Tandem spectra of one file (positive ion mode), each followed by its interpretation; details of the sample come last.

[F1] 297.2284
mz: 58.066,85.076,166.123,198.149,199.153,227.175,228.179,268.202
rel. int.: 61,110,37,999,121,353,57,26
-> Fragments with one fitting formula: 85.076 C4H9N2+, 58.066 C3H8N+. Formula candidates: C15H29N4O2+ (score 0.68, explains 83%). The first would be C15H28N4O2 as [M+H]+. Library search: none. Eluted at 2.9 min.

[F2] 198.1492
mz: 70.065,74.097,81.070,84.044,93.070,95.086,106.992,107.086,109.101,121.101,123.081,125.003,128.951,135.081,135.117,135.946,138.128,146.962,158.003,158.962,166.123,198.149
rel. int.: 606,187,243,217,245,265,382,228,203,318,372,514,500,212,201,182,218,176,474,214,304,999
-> Precursor loses CH4O to 166.123, C2H4O2 to 138.128, C3H9NO2 to 107.086. Tentative composition C11H20NO2+. Another ion of the same compound would help confirm this. Confidence 0.85. Eluted at 2.9 min.

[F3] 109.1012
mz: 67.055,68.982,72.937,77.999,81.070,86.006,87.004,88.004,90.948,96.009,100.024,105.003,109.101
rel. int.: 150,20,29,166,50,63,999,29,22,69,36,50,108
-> Precursor loses C3H6 to 67.055. Ion formula C8H13+; adduct and structure open. This scan alone may not settle the call. Some main peaks are unassigned, so the spectrum may be mixed. Eluted at 2.9 min.

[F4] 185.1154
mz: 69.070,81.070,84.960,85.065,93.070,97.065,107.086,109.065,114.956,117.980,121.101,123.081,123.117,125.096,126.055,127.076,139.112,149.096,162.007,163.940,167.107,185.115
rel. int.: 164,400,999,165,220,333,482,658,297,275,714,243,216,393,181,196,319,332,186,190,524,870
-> Fragments with one fitting formula: 109.065 C7H9O+, 107.086 C8H11+, 81.070 C6H9+. Formula: undetermined. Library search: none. Eluted at 2.9 min.

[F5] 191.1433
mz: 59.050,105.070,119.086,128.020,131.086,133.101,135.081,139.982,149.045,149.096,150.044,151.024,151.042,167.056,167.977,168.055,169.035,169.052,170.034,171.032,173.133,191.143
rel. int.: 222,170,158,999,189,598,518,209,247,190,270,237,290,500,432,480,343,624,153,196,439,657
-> Precursor loses H2O to 173.133, C3H6 to 149.096, C4H8 to 135.081. Tentative composition C13H19O+. Some main peaks are unassigned, so the spectrum may be mixed. Eluted at 2.9 min.

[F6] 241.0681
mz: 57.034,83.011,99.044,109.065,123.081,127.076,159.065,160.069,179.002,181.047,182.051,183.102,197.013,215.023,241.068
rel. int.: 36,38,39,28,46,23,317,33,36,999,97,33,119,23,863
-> Precursor loses C2H4O2 to 181.047. [M+Na]+ of C9H14O6, probably triacetin, CC(=O)OCC(COC(C)=O)OC(C)=O. Likely class: Glycerolipids. Confidence 0.86. Eluted at 2.9 min.
Ranked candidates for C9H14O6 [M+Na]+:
86% triacetin, CC(=O)OCC(COC(C)=O)OC(C)=O
14% none of these

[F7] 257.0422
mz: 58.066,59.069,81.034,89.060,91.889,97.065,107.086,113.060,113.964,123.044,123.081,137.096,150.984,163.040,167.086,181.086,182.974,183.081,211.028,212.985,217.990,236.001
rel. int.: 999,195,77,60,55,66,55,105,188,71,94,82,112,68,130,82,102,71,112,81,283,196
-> Tentative composition C9H14KO6+. Another ion of the same compound would help confirm this. Some main peaks are unassigned, so the spectrum may be mixed. Eluted at 2.9 min.

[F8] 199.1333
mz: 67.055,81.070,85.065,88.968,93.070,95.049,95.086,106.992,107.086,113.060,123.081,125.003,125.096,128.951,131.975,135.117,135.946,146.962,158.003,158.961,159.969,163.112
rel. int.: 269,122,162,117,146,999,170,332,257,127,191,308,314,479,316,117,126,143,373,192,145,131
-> Precursor loses 2 H2O to 163.112, CH2O2 + H2O to 135.117. Tentative composition C11H19O3+. Confidence 0.52. Eluted at 2.9 min.

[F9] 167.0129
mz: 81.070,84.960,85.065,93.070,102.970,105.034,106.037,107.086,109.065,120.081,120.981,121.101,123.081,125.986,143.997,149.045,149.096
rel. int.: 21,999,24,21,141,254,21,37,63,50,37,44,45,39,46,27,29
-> Likely inorganic or metal-containing ion. This scan alone may not settle the call. Confidence 0.78. Eluted at 2.9 min.

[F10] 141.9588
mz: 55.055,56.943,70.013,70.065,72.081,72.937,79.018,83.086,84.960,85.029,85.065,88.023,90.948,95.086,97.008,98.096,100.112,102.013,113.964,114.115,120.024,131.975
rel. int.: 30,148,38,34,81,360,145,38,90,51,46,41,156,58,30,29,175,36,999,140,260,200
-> Likely inorganic or metal-containing ion. Confidence 0.80. Eluted at 3.0 min.

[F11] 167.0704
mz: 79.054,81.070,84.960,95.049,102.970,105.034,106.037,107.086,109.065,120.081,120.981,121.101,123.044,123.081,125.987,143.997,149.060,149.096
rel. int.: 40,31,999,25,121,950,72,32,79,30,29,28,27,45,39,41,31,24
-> Ion formula C9H11O3+; adduct and structure open. Some main peaks are unassigned, so the spectrum may be mixed. Eluted at 3.0 min.

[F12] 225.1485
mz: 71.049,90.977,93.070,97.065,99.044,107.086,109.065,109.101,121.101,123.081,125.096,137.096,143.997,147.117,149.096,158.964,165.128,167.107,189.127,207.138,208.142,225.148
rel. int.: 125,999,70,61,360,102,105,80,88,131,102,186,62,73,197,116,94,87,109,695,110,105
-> Precursor loses H2O to 207.138, 2 H2O to 189.127. Likely formula C13H20O3 ([M+H]+, ion C13H21O3+). Confidence 0.93. Eluted at 3.0 min.

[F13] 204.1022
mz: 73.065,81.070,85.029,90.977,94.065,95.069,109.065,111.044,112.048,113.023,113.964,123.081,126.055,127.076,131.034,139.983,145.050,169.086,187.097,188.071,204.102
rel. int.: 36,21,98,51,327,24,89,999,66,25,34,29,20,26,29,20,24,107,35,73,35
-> Likely formula C12H13NO2 ([M+H]+, ion C12H14NO2+). Confidence 0.84. Eluted at 3.0 min.
Ranked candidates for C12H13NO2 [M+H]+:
11% [5-(anilinomethyl)furan-2-yl]methanol, OCc1ccc(CNc2ccccc2)o1
89% none of these

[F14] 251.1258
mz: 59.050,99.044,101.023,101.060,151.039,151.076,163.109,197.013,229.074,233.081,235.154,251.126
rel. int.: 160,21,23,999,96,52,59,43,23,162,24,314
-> Fragments with one fitting formula: 101.060 C5H9O2+, 59.050 C3H7O+. Formula: undetermined. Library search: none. Eluted at 3.0 min.

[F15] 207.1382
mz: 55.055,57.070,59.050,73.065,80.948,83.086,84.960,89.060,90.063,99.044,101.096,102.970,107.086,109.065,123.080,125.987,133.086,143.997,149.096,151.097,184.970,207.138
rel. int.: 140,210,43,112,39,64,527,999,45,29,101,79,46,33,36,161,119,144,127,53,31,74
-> Likely formula C13H18O2 ([M+H]+, ion C13H19O2+). Confidence 0.82. Eluted at 3.0 min.

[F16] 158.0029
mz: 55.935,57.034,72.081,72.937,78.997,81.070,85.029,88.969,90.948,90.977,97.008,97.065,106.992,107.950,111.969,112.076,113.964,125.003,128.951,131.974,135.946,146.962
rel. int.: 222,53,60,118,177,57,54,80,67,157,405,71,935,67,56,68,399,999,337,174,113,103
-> Fragments with one fitting formula: 85.029 C4H5O2+. Formula: undetermined. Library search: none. Eluted at 3.0 min.

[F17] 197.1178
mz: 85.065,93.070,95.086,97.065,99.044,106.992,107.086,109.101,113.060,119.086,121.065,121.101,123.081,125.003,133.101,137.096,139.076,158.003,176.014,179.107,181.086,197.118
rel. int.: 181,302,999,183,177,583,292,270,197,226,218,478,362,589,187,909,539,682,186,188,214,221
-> Precursor loses H2O to 179.107, C2H4O2 to 137.096, CH2O2 + H2O to 133.101. Fragments with one fitting formula: 139.076 C8H11O2+, 137.096 C9H13O+, 95.086 C7H11+. Formula: undetermined. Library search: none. Eluted at 3.0 min.

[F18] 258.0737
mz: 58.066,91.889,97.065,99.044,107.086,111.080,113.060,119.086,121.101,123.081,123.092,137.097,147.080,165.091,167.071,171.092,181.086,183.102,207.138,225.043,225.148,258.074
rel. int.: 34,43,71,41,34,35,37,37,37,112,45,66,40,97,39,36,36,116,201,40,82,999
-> Tentative composition C12H13NNaO4+. Another ion of the same compound would help confirm this. Confidence 0.70. Eluted at 3.0 min.

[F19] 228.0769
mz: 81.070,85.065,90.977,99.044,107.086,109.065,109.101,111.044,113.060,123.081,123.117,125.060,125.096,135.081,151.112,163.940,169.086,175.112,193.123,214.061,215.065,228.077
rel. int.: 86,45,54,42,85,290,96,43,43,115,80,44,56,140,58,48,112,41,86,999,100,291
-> Fragments with one fitting formula: 135.081 C9H11O+, 123.081 C8H11O+, 109.065 C7H9O+. Formula candidates: C12H10N3O2+ (score 0.18, explains 45%). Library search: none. Eluted at 3.0 min.

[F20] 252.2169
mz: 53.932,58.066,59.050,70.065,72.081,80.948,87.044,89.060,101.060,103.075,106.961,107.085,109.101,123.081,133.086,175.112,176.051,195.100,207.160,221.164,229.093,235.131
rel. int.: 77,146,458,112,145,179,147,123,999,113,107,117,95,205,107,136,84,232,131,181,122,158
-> Precursor loses C2H7N to 207.160. Formula: undetermined. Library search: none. Eluted at 3.0 min.

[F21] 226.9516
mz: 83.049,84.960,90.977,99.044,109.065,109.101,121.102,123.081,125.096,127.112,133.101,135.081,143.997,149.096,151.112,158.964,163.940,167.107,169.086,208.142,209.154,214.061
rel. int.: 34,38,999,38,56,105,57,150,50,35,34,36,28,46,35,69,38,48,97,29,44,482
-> Likely inorganic or metal-containing ion. This scan alone may not settle the call. Confidence 0.78. Eluted at 3.1 min.

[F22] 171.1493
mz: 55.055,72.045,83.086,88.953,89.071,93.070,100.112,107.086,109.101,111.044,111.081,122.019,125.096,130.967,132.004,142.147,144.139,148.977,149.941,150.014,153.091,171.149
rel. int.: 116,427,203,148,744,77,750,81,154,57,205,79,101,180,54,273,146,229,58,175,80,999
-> Precursor loses HCN to 144.139. Likely formula C9H18N2O ([M+H]+, ion C9H19N2O+). Confidence 0.83. Eluted at 3.1 min.

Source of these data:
This injection: blank or medium control
